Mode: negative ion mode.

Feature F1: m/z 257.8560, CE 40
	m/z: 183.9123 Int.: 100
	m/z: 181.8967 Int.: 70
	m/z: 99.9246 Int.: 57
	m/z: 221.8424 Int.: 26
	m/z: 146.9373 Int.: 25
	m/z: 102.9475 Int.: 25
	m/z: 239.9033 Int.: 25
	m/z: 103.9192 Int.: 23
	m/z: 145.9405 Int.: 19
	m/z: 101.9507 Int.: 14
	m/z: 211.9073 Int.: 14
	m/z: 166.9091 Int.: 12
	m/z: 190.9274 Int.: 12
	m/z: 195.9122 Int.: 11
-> Likely inorganic or metal-containing ion. The spectrum may be mixed. Retention time: 55 s.

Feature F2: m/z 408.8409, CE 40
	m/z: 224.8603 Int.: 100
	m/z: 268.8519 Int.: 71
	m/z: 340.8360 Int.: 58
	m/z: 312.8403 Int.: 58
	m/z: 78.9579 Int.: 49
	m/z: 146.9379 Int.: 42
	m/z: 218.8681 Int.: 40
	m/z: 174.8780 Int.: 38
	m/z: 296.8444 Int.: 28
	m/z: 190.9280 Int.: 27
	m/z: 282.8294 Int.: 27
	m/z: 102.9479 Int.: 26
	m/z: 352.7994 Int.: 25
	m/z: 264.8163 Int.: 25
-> Likely inorganic or metal-containing ion. The spectrum may be mixed. Retention time: 54 s.

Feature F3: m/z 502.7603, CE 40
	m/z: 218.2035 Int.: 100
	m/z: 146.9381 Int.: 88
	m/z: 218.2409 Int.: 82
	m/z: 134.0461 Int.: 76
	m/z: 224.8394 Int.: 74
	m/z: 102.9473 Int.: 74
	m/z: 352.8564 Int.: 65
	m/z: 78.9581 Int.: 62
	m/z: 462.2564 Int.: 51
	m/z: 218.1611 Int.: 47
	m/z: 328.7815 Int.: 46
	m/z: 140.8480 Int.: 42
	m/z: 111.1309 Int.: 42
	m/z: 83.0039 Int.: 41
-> Likely inorganic or metal-containing ion. This scan alone may not settle the call. The spectrum may be mixed. Retention time: 54 s.

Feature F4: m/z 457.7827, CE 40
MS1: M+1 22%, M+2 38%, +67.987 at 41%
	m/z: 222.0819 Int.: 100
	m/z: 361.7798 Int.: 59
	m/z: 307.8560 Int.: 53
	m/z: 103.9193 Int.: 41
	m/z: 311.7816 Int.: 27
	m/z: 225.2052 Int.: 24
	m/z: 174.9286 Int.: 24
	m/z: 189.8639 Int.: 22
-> Likely inorganic or metal-containing ion. Retention time: 55 s.

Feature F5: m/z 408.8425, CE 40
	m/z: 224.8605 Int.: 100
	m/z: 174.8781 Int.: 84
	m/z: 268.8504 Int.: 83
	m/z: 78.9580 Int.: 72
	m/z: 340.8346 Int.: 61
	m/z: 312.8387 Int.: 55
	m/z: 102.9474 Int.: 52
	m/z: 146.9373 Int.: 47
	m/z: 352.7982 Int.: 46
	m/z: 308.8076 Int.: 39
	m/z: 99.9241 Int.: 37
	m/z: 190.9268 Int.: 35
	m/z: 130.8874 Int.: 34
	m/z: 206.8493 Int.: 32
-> Likely inorganic or metal-containing ion. The spectrum may be mixed. Retention time: 55 s.

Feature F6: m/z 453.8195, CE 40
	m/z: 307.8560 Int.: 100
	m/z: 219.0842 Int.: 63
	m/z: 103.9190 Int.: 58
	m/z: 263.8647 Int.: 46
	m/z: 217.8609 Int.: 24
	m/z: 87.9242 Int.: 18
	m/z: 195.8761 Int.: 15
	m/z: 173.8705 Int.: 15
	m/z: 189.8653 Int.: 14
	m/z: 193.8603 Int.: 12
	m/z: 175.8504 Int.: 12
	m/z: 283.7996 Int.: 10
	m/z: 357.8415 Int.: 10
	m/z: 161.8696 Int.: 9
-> Likely inorganic or metal-containing ion. The spectrum may be mixed. Retention time: 54 s.

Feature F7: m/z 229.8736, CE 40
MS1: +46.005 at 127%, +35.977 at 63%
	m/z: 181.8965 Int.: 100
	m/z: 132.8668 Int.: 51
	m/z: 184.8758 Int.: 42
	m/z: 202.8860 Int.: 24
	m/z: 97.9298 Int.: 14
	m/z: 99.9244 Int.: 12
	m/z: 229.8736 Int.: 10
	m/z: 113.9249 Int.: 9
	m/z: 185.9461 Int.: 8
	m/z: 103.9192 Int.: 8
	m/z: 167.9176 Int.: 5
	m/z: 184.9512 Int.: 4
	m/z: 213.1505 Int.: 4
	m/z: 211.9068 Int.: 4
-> Likely inorganic or metal-containing ion. Retention time: 55 s.

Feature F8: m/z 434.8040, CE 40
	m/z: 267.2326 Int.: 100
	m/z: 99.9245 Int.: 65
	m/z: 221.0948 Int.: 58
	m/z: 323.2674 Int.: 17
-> Likely inorganic or metal-containing ion. This scan alone may not settle the call. The spectrum may be mixed. Retention time: 55 s.

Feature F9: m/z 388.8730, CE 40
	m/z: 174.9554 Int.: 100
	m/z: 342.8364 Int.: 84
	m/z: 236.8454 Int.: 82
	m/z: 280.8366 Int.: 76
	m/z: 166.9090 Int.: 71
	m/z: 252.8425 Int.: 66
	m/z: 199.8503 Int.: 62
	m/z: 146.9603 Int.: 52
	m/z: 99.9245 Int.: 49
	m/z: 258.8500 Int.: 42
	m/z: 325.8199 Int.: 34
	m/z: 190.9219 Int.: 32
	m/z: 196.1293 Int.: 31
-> Likely inorganic or metal-containing ion. The spectrum may be mixed. Retention time: 54 s.

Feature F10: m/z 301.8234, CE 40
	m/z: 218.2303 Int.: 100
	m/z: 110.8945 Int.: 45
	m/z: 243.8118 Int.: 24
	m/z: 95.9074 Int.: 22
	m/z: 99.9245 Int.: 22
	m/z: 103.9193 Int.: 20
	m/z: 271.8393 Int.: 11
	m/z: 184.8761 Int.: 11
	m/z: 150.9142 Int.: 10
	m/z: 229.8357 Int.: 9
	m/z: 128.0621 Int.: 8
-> Likely inorganic or metal-containing ion. Retention time: 54 s.

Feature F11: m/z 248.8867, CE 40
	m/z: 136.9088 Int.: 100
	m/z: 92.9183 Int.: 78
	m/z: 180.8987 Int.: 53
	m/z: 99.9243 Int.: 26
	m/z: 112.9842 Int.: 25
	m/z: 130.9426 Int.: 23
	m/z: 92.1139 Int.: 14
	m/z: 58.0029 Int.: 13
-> Likely inorganic or metal-containing ion. Retention time: 54 s.

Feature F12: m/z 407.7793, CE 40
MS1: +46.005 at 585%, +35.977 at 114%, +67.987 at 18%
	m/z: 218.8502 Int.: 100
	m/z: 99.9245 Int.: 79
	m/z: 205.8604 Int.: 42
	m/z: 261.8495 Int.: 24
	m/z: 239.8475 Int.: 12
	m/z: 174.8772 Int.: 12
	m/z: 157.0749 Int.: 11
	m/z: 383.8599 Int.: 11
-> Likely inorganic or metal-containing ion. Retention time: 55 s.

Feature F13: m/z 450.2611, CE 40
	m/z: 253.2170 Int.: 100 "C16H29O2- loss of C5H12NO5P"
	m/z: 450.2618 Int.: 31 "precursor"
	m/z: 224.8416 Int.: 25
	m/z: 137.8357 Int.: 14
	m/z: 96.9690 Int.: 13 "H2O4P-"
-> Probably LPE 16:1, C21H42NO7P, as [M-H]-. The spectrum may be mixed. Retention time: 54 s.

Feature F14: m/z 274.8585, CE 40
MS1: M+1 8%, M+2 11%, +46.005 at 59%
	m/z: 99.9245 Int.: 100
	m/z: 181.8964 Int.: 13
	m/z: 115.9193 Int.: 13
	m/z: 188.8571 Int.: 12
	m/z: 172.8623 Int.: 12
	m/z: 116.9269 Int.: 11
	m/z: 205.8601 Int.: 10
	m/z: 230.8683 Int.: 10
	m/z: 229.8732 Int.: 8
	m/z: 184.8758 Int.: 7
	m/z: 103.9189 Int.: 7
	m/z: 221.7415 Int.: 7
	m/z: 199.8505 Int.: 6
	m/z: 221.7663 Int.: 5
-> Likely inorganic or metal-containing ion. Retention time: 55 s.

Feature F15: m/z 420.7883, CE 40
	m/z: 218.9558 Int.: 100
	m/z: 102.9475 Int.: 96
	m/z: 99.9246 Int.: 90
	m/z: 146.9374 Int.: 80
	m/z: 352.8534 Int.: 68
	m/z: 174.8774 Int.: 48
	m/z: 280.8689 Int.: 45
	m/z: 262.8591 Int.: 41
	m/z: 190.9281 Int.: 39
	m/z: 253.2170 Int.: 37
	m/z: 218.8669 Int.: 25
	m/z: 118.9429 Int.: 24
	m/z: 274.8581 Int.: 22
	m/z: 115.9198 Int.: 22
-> Likely inorganic or metal-containing ion. The spectrum may be mixed. Retention time: 55 s.

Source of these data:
Sample origin: Edwardsiella tarda
MS platform: Agilent 6470A
Strain: ATCC 15947
Treatment: control (no arginine)
Medium: M9 minimal medium
Material: Bacterial cells
Time: 5 h
Sample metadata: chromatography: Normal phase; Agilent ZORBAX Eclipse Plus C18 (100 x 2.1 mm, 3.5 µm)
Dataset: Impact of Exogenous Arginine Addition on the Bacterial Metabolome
